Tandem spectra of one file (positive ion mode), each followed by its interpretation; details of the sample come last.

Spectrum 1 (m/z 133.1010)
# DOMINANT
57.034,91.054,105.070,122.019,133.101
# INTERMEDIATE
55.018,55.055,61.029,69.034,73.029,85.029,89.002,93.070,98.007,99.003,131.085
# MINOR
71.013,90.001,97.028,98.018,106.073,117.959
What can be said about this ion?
The ion is C10H13+. A better scan would help confirm this. Retention 378 s.

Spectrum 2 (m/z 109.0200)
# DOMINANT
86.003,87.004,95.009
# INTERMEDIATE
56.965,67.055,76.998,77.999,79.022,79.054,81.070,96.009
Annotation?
No confident formula. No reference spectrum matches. Retention 373 s.

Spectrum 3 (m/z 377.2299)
# DOMINANT
193.120 [C10H18NaO2+ (loss of C10H16O3)],261.146 [C14H22NaO3+ (loss of C6H12O2)],377.230 [C20H34NaO5+ precursor]
# INTERMEDIATE
86.096,137.058 [C6H10NaO2+],175.109 [C10H16NaO+],191.104 [C10H16NaO2+ (loss of C10H18O3)],192.112,209.115 [C10H18NaO3+ (loss of C10H16O2)],221.115 [C11H18NaO3+ (loss of C9H16O2)],235.130 [C12H20NaO3+ (loss of C8H14O2)],262.150,275.162 [C15H24NaO3+ (loss of C5H10O2)],277.178 [C15H26NaO3+ (loss of C5H8O2)],319.188 [C17H28NaO4+ (loss of C3H6O)],359.221 [C20H32NaO4+ (loss of H2O)]
# MINOR
107.047 [C5H8NaO+],151.073,203.071,207.100,289.176,290.184,343.224
Best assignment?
Likely formula C20H34O5 ([M+Na]+, ion C20H34NaO5+). Retention 397 s.

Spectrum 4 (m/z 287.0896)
# DOMINANT
226.217,272.068 [C15H12O5+•],287.091 [C16H15O5+ precursor]
# MINOR
244.073,256.073 [C15H12O4+•],257.044 [C14H9O5+ (loss of C2H6)],270.242,273.071
Annotation?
Likely formula C16H14O5 ([M+H]+, ion C16H15O5+). A better scan would help confirm this. Retention 402 s.

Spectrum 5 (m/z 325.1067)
# DOMINANT
85.029 [C4H5O2+],261.091 [C18H13O2+ (loss of CH2O2 + H2O)],279.101 [C18H15O3+ (loss of CH2O2)],289.085 [C19H13O3+ (loss of 2 H2O)],297.111 [C18H17O4+ (loss of CO)],307.096 [C19H15O4+ (loss of H2O)],325.107 [C19H17O5+ precursor]
# INTERMEDIATE
81.070 [C6H9+],95.086 [C7H11+],109.101,129.055 [C6H9O3+ (loss of C13H8O2)],163.040 [C9H7O3+ (loss of C10H10O2)],233.080 [C13H13O4+ (loss of C6H4O)],237.054 [C15H9O3+ (loss of C4H8O2)],237.091 [C16H13O2+ (loss of C3H4O3)],265.086 [C17H13O3+ (loss of C2H4O2)],271.075 [C19H11O2+ (loss of 3 H2O)],275.091 [C15H15O5+ (loss of C4H2)],280.105,290.088,296.104 [C18H16O4+•],307.191
# MINOR
105.070 [C8H9+],107.086 [C8H11+],127.039 [C6H7O3+ (loss of C13H10O2)],149.023 [C8H5O3+ (loss of C11H12O2)],177.055 [C10H9O3+ (loss of C9H8O2)],234.084
What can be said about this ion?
Likely formula C19H16O5 ([M+H]+, ion C19H17O5+). Retention 361 s.
Possible structures for C19H16O5 [M+H]+ (probability): Nodulisporiviridin E, CC12c3ccc4c(c3C(=O)c3occ(c31)C(O)CC2O)CCC4=O: 0.11; not listed: 0.89

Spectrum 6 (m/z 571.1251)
# DOMINANT
402.074 [C23H14O7+•],417.097 [C24H17O7+ (loss of C7H6O4)],419.113 [C24H19O7+ (loss of C7H4O4)],445.092 [C25H17O8+ (loss of C6H6O3)],571.124 [C31H23O11+ precursor]
# INTERMEDIATE
153.019 [C7H5O4+],231.066 [C13H11O4+],446.097
# MINOR
89.060,341.068 [C18H13O7+],420.116
Best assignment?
[M+H]+ of C31H22O11; a weak lead is COc1ccc(-c2cc(=O)c3c(O)cc(O)c(C4C(=O)c5c(O)cc(O)cc5OC4c4ccc(O)cc4)c3o2)cc1O or something close to it. Retention 414 s.
Possible structures for C31H22O11 [M+H]+ (probability): COc1cc(-c2cc(=O)c3c(O)cc(O)c(C4C(=O)c5c(O)cc(O)cc5OC4c4ccc(O)cc4)c3o2)ccc1O: 0.25; COc1ccc(-c2cc(=O)c3c(O)cc(O)c(C4C(=O)c5c(O)cc(O)cc5OC4c4ccc(O)cc4)c3o2)cc1O: 0.16; not listed: 0.59

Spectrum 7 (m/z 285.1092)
# DOMINANT
137.060 [C8H9O2+ (loss of C7H9NaO2)],267.195,285.109 [C15H18NaO4+ precursor]
# INTERMEDIATE
93.070 [C7H9+ (loss of C8H9NaO4)],95.049 [C6H7O+ (loss of C9H11NaO3)],95.085 [C7H11+ (loss of C8H7NaO4)],105.070 [C8H9+ (loss of C7H9NaO4)],107.085 [C8H11+ (loss of C7H7NaO4)],109.101 [C8H13+ (loss of C7H5NaO4)],123.044 [C7H7O2+ (loss of C8H11NaO2)],141.055 [C7H9O3+ (loss of C8H9NaO)],147.117 [C11H15+ (loss of C4H3NaO4)],165.091 [C10H13O2+ (loss of C5H5NaO2)],170.089,199.076 [C13H11O2+ (loss of C2H7NaO2)],249.184
# MINOR
69.070 [C5H9+],81.070 [C6H9+],121.101 [C9H13+ (loss of C6H5NaO4)],135.117 [C10H15+ (loss of C5H3NaO4)],151.075 [C9H11O2+ (loss of C6H7NaO2)],169.086 [C9H13O3+ (loss of C6H5NaO)],199.039,207.138,221.190,225.089 [C13H14NaO2+ (loss of C2H4O2)],267.066,270.051
What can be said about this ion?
Best ion formula, uncertain: C15H18NaO4+. Retention 378 s.

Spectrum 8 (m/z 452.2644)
# DOMINANT
111.080 [C7H11O+],153.055 [C8H9O3+],197.081 [C10H13O4+],203.107 [C13H15O2+]
# INTERMEDIATE
93.070 [C7H9+],109.065 [C7H9O+],121.101 [C9H13+],123.044 [C7H7O2+],123.080 [C8H11O+],125.096 [C8H13O+],133.101 [C10H13+],151.112 [C10H15O+],155.070 [C8H11O3+],179.070 [C10H11O3+],203.143 [C14H19O+],343.155
# MINOR
97.065 [C6H9O+],123.117,149.097,154.058,159.117,175.148 [C13H19+],177.128,198.084,199.096,204.110,221.154,447.348
Best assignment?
[M+NH4]+ of C24H34O7; a weak lead is Verrucosidinol, COc1c(C)c(C(C)(O)C(O)C(C)=CC(C)=CC2(C)OC(C)C3(C)OC23)oc(=O)c1C or something close to it. Retention 375 s.
Possible structures for C24H34O7 [M+NH4]+ (probability): Verrucosidinol, COc1c(C)c(C(C)(O)C(O)C(C)=CC(C)=CC2(C)OC(C)C3(C)OC23)oc(=O)c1C: 0.27; Penicyrone B, COc1c(C)c(C(C)(O)C=C(C)C(O)C(C)=CC2(C)OC(C)C3(C)OC23)oc(=O)c1C: 0.19; Methyl norpenicyrone, COc1cc(=O)oc(C(C)(O)C=C(C)C(OC)C(C)=CC2(C)OC(C)C3(C)OC23)c1C: 0.04; not listed: 0.50

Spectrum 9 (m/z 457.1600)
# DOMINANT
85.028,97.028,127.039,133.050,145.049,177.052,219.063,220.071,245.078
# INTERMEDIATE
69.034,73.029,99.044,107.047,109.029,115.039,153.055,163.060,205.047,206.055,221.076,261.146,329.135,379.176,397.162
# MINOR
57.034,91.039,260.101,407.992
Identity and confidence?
Small ions: 153.055 C8H9O3+, 115.039 C5H7O3+, 109.029 C6H5O2+, 99.044 C5H7O2+, 85.028 C4H5O2+, 73.029 C3H5O2+, 69.034 C4H5O+. No confident formula. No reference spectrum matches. Retention 368 s.

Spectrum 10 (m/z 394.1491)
# DOMINANT
147.044 [C9H7O2+],272.067 [C15H12O5+•],287.091 [C16H15O5+ (loss of C3H9NO3)],299.054 [C16H11O6+ (loss of C3H13NO2)],331.081 [C17H15O7+ (loss of C2H9NO)]
# INTERMEDIATE
204.102 [C12H14NO2+ (loss of C7H10O6)],271.059,273.070,288.094,300.058,332.085
# MINOR
119.049,123.044 [C7H7O2+],148.048,275.175,347.043
Which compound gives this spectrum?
Tentatively Ethyl Asterrate, CCOC(=O)c1c(O)cc(C)cc1Oc1c(OC)cc(O)cc1C(=O)OC (C19H20O8, [M+NH4]+). Class: Benzene and substituted derivatives. Retention 417 s.
Possible structures for C19H20O8 [M+NH4]+ (probability): Ethyl Asterrate, CCOC(=O)c1c(O)cc(C)cc1Oc1c(OC)cc(O)cc1C(=O)OC: 0.50; Pestalotione D, CCOC(=O)c1c(O)cc(C)cc1Oc1c(O)cc(OC)cc1C(=O)OC: 0.09; Pestalotether F, CCOC(=O)c1c(O)cc(C)cc1Oc1cc(OC)cc(C(=O)OC)c1O: 0.04; not listed: 0.37

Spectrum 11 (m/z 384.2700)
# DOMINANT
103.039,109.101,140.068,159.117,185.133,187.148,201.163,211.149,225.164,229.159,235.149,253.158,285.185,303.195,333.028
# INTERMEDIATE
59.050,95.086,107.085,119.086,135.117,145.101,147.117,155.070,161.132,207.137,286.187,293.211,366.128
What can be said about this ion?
Small ions: 161.132 C12H17+, 159.117 C12H15+, 155.070 C8H11O3+, 147.117 C11H15+, 145.101 C11H13+, 135.117 C10H15+, 119.086 C9H11+, 109.101 C8H13+, 107.085 C8H11+, 103.039 C4H7O3+, 95.086 C7H11+, 59.050 C3H7O+. No confident formula. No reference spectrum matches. Retention 360 s.

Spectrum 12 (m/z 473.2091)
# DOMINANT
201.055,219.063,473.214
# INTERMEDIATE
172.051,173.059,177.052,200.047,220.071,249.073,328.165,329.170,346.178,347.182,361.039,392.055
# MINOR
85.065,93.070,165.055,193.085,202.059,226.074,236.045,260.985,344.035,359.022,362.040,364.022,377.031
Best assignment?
Small ions: 93.070 C7H9+, 85.065 C5H9O+. No confident formula. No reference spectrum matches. Retention 373 s.

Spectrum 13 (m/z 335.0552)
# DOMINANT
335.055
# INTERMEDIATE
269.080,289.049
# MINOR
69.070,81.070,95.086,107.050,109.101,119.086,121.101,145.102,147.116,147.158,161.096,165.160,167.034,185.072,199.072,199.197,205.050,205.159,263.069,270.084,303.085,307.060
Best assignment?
Losses from the precursor: CO to 307.060, CH2O2 to 289.049. Small ions: 121.101 C9H13+, 119.086 C9H11+, 109.101 C8H13+, 107.050 C7H7O+, 95.086 C7H11+, 81.070 C6H9+, 69.070 C5H9+. No confident formula. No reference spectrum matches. Retention 395 s.

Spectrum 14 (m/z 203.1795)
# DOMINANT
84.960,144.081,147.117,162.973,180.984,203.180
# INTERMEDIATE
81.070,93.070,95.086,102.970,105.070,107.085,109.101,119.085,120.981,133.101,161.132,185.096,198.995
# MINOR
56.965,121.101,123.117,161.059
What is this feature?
Best ion formula, uncertain: C15H23+. The call may need more than this one scan. Some main peaks are unassigned, so the spectrum may be mixed. Retention 408 s.

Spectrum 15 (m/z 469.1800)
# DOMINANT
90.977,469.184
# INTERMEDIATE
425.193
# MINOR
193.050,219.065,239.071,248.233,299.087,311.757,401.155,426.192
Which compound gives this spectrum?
Likely formula C24H30O8 ([M+Na]+, ion C24H30NaO8+). Retention 389 s.

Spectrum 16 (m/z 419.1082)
# DOMINANT
165.055 [C9H9O3+],211.037 [C11H8NaO3+],255.062 [C13H12NaO4+ (loss of C9H8O3)],419.109 [C22H20NaO7+ precursor]
# INTERMEDIATE
153.055 [C8H9O3+],187.037 [C9H8NaO3+],203.106 [C13H15O2+],217.158,225.039 [C10H9O6+ (loss of C12H11NaO)],237.052 [C13H10NaO3+ (loss of C9H10O4)],277.178,359.028,400.999
# MINOR
109.065,123.044 [C7H7O2+],149.059 [C9H9O2+],163.076 [C10H11O2+],179.070 [C10H11O3+],187.074 [C12H11O2+],205.048 [C9H10NaO4+],207.029 [C10H7O5+],215.070 [C13H11O3+],226.043,238.058,249.038 [C10H10NaO6+ (loss of C12H10O)],256.067,267.047 [C10H12NaO7+ (loss of C12H8)],340.980
Identity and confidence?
Best ion formula, uncertain: C22H20NaO7+. A better scan would help confirm this. Retention 411 s.

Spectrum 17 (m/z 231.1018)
# DOMINANT
105.034 [C7H5O+ (loss of C7H10O2)],176.023,185.029,185.096 [C13H13O+ (loss of CH2O2)],195.080 [C14H11O+ (loss of 2 H2O)],213.091 [C14H13O2+ (loss of H2O)]
# INTERMEDIATE
56.965,72.081,145.065 [C10H9O+ (loss of C4H6O2)],157.065 [C11H9O+ (loss of C3H6O2)],157.101 [C12H13+ (loss of C2H2O3)],167.017,167.085 [C13H11+ (loss of CH2O2 + H2O)],170.072,171.044 [C11H7O2+ (loss of C3H8O)],171.081 [C12H11O+ (loss of C2H4O2)],172.133,185.133,189.055 [C11H9O3+ (loss of C3H6)],189.091 [C12H13O2+ (loss of C2H2O)],197.028,198.067,199.015,200.040,208.021,214.095,217.026,231.102 [C14H15O3+ precursor]
Best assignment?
Likely formula C14H14O3 ([M+H]+, ion C14H15O3+). Retention 361 s.
Possible structures for C14H14O3 [M+H]+ (probability): 3-(2,2-dimethylchromen-6-yl)prop-2-enoic acid, CC1(C)C=Cc2cc(C=CC(=O)O)ccc2O1: 0.45; 3-(5-propan-2-yl-1-benzofuran-2-yl)prop-2-enoic acid, CC(C)c1ccc2oc(C=CC(=O)O)cc2c1: 0.05; 3-(2,2-dimethylchromen-5-yl)prop-2-enoic acid, CC1(C)C=Cc2c(C=CC(=O)O)cccc2O1: 0.04; not listed: 0.46

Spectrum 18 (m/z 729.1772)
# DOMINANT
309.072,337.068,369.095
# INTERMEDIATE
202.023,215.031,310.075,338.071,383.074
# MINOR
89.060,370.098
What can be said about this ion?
Tentative formulas, best first: C36H34NaO15+ (score 0.36, explains 97%); C40H34NaO10S+ (score 0.10, explains 100%). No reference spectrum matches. Retention 359 s.

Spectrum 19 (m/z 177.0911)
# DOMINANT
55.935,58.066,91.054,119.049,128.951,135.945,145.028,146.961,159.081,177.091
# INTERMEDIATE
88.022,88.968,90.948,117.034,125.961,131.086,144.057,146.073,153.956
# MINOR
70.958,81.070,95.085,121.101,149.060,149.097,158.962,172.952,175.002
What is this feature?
The ion is C11H13O2+. This ion alone may not settle the call. Retention 363 s.

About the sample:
Instrument: Q-Exactive plus
Run type: standard
Dose: concentration level 1
Method: MS1 resolution 17K, TOP8
Material: NIH standard mixture
Dataset: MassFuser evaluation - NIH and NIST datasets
